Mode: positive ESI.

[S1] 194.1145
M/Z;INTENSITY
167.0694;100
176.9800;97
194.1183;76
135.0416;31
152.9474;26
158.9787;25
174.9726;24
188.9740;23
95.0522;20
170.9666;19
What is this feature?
Likely inorganic or metal-containing ion. A better scan would help confirm this. (p = 0.75). Eluted at 5.2 min.

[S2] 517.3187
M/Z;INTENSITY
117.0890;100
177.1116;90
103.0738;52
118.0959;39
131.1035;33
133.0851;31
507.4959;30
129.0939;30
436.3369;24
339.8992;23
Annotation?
Low-mass fragments fit 118.0959 C4H12N3O+. No formula scored well. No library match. Eluted at 4.8 min.

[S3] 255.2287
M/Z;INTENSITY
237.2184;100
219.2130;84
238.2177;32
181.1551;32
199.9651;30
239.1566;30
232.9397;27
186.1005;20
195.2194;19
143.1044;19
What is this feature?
Losses from the precursor: H2O to 237.2184. No formula scored well. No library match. Eluted at 6.1 min.

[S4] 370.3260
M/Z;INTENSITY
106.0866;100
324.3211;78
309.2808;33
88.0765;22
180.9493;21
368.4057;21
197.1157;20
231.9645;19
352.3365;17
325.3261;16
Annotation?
Losses from the precursor: CH2O2 to 324.3211. Low-mass fragments fit 106.0866 C4H12NO2+, 88.0765 C4H10NO+. No formula scored well. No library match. Eluted at 6.8 min.

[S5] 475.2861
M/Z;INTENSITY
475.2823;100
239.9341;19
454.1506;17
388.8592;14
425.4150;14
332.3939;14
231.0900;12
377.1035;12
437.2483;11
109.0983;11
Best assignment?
Ion formula C22H44NaO9+; adduct and structure open. This ion alone may not settle the call. Eluted at 4.9 min.

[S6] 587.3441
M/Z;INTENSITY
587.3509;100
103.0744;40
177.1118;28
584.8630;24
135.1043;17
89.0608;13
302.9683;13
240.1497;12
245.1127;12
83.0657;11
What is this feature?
Low-mass fragments fit 89.0608 C4H9O2+. No formula scored well. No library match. Eluted at 4.7 min.

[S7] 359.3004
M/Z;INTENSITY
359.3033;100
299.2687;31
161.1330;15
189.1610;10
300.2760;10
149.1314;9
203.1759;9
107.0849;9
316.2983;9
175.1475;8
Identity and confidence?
Ranked ion formulas (unconfirmed): C18H39N4O3+ 0.21. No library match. Eluted at 6.8 min.

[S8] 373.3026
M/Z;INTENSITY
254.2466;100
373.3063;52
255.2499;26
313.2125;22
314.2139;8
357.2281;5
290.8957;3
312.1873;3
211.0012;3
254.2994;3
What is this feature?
Tentatively CCCCCCCCCCCCCC(=O)NCCN(CCO)CC(=O)O or a related isomer (C20H40N2O4, [M+H]+). Likely class: Carboxylic acids and derivatives. A better scan would help confirm this. (p = 0.55). Eluted at 5.1 min.
Possible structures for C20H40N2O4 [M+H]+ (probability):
- CCCCCCCCCCCCCC(=O)NCCN(CCO)CC(=O)O (0.55)
- not listed (0.45)
Peak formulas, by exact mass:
- 373.3063 precursor
- 254.2466 C16H32NO+

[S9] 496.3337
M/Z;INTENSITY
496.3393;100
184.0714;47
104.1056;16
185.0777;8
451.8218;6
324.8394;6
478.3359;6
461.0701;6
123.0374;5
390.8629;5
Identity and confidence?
Ion formula C24H51NO7P+; adduct and structure open. A better scan would help confirm this. (p = 0.95). Eluted at 5.9 min.
Peak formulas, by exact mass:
- 496.3393 precursor
- 184.0714 C5H15NO4P+
- 104.1056 C5H14NO+

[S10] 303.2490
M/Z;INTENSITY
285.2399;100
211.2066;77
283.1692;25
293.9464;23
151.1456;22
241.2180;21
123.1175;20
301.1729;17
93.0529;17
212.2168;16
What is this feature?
Losses from the precursor: H2O to 285.2399. Low-mass fragments fit 93.0529 C3H9O3+. No formula scored well. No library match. Eluted at 6.5 min.

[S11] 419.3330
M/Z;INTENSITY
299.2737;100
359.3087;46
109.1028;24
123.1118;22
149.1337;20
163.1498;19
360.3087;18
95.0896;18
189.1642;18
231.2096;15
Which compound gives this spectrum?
Losses from the precursor: C2H4O2 to 359.3087. Low-mass fragments fit 163.1498 C12H19+, 149.1337 C11H17+, 109.1028 C8H13+. No formula scored well. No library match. Eluted at 6.4 min.

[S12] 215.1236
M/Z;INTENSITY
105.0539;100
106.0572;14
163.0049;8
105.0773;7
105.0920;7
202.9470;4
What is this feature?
Low-mass fragments fit 105.0539 C4H9O3+. No formula scored well. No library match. Eluted at 4.7 min.

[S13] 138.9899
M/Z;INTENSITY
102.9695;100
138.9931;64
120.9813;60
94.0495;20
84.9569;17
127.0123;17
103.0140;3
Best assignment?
Losses from the precursor: 2 H2O to 102.9695. Ranked ion formulas (unconfirmed): C3H4KN2O2+ 0.13. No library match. Eluted at 4.6 min.

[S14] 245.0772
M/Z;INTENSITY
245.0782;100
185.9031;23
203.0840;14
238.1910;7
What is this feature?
Best ion formula, uncertain: C12H14NaO4+. This ion alone may not settle the call. Eluted at 4.7 min.

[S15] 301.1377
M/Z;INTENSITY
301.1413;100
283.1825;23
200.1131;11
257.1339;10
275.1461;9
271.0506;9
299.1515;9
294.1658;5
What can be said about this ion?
Best ion formula, uncertain: C16H22NaO4+. This ion alone may not settle the call. Eluted at 6.3 min.

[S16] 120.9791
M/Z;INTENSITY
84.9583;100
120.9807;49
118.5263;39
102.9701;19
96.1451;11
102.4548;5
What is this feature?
Likely inorganic or metal-containing ion. A better scan would help confirm this. (p = 0.77). Eluted at 5.6 min.

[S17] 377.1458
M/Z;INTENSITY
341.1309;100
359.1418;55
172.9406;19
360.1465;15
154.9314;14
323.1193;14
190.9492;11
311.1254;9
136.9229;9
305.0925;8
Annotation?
Best ion formula, uncertain: C22H21N2O4+. A better scan would help confirm this. (p = 0.69). Eluted at 5.4 min.
Possible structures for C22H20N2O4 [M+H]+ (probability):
- 2,5-bis(4-methylanilino)terephthalic acid, Cc1ccc(Nc2cc(C(=O)O)c(Nc3ccc(C)cc3)cc2C(=O)O)cc1 (0.24)
- 2,5-bis(2-methylanilino)terephthalic acid, Cc1ccccc1Nc1cc(C(=O)O)c(Nc2ccccc2C)cc1C(=O)O (0.06)
- not listed (0.70)
Peak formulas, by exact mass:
- 359.1418 C22H19N2O3+ (H2O lost)
- 341.1309 C22H17N2O2+ (2 H2O lost)
- 323.1193 C22H15N2O+ (3 H2O lost)
- 311.1254 C19H19O4+ (C3H2N2 lost)
- 305.0925 C18H13N2O3+ (C4H8O lost)

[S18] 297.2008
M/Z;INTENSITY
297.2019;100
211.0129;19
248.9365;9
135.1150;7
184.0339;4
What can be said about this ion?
Ion formula C15H30NaO4+; adduct and structure open. This ion alone may not settle the call. Eluted at 5.8 min.

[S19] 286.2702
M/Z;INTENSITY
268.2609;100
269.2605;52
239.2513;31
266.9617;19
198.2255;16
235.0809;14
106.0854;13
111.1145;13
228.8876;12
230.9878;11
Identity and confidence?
Losses from the precursor: H2O to 268.2609. Low-mass fragments fit 106.0854 C4H12NO2+. No formula scored well. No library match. Eluted at 5.2 min.

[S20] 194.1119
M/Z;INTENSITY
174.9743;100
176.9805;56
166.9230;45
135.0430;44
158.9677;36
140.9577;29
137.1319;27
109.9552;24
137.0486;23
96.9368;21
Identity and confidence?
Likely inorganic or metal-containing ion. A better scan would help confirm this. (p = 0.75). Eluted at 5.0 min.

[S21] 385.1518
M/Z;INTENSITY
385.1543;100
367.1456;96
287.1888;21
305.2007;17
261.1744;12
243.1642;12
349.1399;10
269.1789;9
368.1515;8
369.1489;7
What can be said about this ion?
Ranked ion formulas (unconfirmed): C17H26N2O6P+ 0.11. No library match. Eluted at 5.8 min.

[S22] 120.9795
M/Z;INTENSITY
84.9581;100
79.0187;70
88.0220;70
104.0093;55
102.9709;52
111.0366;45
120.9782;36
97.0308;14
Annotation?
Likely inorganic or metal-containing ion. A better scan would help confirm this. (p = 0.62). Eluted at 5.3 min.

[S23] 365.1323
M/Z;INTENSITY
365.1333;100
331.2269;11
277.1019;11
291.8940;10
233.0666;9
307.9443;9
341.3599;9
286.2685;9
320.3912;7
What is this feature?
Best ion formula, uncertain: C20H22NaO5+. This ion alone may not settle the call. Eluted at 6.1 min.

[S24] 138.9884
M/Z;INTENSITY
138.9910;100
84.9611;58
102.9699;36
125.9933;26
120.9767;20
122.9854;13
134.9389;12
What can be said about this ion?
Likely inorganic or metal-containing ion. A better scan would help confirm this. (p = 0.77). Eluted at 4.8 min.

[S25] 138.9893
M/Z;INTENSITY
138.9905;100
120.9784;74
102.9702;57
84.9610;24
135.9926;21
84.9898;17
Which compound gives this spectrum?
Likely inorganic or metal-containing ion. (p = 0.80). Eluted at 5.6 min.

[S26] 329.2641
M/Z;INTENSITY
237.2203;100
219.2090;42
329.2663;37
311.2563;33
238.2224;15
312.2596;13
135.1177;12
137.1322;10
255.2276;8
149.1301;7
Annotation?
Losses from the precursor: H2O to 311.2563. No formula scored well. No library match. Eluted at 6.8 min.

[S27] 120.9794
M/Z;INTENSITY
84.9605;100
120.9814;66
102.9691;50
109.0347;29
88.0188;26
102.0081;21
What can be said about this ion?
Likely inorganic or metal-containing ion. (p = 0.80). Eluted at 5.7 min.

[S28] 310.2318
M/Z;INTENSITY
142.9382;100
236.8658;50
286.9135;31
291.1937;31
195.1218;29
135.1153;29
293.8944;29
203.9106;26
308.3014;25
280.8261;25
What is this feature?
Ion formula C16H33NNaO3+; adduct and structure open. This ion alone may not settle the call. Some main peaks are unassigned, so the spectrum may be mixed. Eluted at 5.4 min.

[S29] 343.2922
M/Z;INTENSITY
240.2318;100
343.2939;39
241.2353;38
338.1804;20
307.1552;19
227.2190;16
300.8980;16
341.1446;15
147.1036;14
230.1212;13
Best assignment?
Ion formula C19H39N2O3+; adduct and structure open. A better scan would help confirm this. Eluted at 4.7 min.

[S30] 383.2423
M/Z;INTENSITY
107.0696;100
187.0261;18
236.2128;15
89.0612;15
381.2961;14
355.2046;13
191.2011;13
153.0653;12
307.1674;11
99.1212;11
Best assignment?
Tentatively 2-(2-tetradecoxyethoxy)ethyl hydrogen sulfate, CCCCCCCCCCCCCCOCCOCCOS(=O)(=O)O or a related isomer (C18H38O6S, [M+H]+). Likely class: Organic sulfuric acids and derivatives. A better scan would help confirm this. (p = 0.62). Eluted at 6.9 min.
Possible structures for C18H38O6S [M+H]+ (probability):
- 2-(2-tetradecoxyethoxy)ethyl hydrogen sulfate, CCCCCCCCCCCCCCOCCOCCOS(=O)(=O)O (0.62)
- not listed (0.38)
Peak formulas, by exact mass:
- 107.0696 C4H11O3+
- 89.0612 C4H9O2+

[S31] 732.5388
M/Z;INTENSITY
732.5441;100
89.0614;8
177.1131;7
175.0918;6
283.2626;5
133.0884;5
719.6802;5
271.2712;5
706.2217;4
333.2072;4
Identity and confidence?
Best ion formula, uncertain: C36H78NO13+. A better scan would help confirm this. Eluted at 6.6 min.

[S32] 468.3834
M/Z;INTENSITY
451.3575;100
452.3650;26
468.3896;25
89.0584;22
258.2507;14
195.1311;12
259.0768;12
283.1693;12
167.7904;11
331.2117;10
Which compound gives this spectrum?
Losses from the precursor: NH3 to 451.3575. Ranked ion formulas (unconfirmed): C31H50NO2+ 0.78. If C31H50NO2+: peaks explained: 451.3575 C31H47O2+, 283.1693 C19H23O2+. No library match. Eluted at 6.7 min.

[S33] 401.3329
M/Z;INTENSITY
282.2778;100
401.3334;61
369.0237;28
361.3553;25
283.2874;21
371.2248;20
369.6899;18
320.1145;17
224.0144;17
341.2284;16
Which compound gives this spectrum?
Best ion formula, uncertain: C22H45N2O4+. A better scan would help confirm this. Eluted at 5.7 min.

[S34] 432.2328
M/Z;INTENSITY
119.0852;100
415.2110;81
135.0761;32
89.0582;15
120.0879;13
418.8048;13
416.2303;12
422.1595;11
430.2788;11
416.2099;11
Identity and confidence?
Low-mass fragments fit 89.0582 C4H9O2+. No formula scored well. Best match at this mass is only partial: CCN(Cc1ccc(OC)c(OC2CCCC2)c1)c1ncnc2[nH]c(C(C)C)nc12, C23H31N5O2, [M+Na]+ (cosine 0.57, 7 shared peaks). Eluted at 5.2 min.

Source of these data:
Source: Homo sapiens
Mass spectrometer: maXis
Study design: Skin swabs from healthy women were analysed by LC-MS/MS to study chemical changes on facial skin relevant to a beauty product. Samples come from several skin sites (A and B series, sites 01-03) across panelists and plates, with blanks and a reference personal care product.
This injection: material: facial skin swab; extract: ethanol-water 1:1; method: C18 reverse phase, ESI positive, maXis; clinical group: healthy
Title: Shiseido skin samples
Tags: skin, beauty products
